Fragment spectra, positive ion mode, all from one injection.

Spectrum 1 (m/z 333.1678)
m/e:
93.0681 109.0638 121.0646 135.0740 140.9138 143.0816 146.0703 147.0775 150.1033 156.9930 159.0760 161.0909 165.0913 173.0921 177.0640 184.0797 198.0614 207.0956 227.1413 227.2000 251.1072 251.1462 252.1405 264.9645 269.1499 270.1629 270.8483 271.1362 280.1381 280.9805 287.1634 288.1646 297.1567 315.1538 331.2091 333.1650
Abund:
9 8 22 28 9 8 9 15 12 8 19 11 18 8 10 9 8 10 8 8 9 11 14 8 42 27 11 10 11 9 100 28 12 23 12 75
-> Losses from the precursor: CH2O2 + H2O to 269.1499. By mass alone: 161.0909 C6H13N2O3+, 159.0760 C6H11N2O3+, 146.0703 C8H8N3+. Formula: undetermined. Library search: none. Observed at 3.8 min.

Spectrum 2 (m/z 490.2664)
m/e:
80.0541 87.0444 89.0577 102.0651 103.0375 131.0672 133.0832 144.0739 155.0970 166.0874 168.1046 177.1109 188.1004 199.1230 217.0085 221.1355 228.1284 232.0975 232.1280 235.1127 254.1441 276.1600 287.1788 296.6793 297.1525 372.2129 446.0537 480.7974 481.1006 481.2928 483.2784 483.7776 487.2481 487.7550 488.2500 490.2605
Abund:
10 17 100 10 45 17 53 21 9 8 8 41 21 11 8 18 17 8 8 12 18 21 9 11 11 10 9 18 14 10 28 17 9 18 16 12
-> By mass alone: 102.0651 C3H8N3O+, 87.0444 C4H7O2+. Formula: undetermined. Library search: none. Observed at 3.6 min.

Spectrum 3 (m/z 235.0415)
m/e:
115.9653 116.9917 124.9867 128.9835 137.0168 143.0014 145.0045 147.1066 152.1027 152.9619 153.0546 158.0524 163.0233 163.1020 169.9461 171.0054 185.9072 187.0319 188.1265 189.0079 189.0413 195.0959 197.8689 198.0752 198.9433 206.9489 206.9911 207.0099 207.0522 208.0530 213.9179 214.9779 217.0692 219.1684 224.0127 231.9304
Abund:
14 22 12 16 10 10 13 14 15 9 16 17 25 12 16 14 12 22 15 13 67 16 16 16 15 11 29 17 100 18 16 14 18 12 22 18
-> Losses from the precursor: C2H4 to 207.0099. Formula: undetermined. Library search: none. Observed at 1.0 min.

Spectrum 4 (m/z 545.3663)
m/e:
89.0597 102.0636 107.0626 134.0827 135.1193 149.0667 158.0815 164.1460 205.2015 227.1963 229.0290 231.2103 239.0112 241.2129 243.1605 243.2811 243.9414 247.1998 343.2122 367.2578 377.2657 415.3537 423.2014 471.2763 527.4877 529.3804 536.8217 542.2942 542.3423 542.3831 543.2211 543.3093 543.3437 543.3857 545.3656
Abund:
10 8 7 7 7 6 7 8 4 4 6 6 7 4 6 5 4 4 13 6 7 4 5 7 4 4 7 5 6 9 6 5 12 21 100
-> By mass alone: 158.0815 C7H12NO3+, 89.0597 C4H9O2+. Formula: undetermined. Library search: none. Observed at 6.6 min.

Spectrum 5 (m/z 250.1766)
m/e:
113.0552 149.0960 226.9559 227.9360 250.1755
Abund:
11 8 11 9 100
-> Tentative composition C13H25NNaO2+. This ion alone may not settle the call. Observed at 4.6 min.

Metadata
Organism or sample type: Homo sapiens
Mass spectrometer: maXis impact HD
Extract: 90% ethanol-water
Material: stool (fecal swab)
Method: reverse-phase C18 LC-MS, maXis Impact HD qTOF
Dataset: American Gut Phase 1 - Metabolomics
Keywords: human, stool, fecal, metabolome
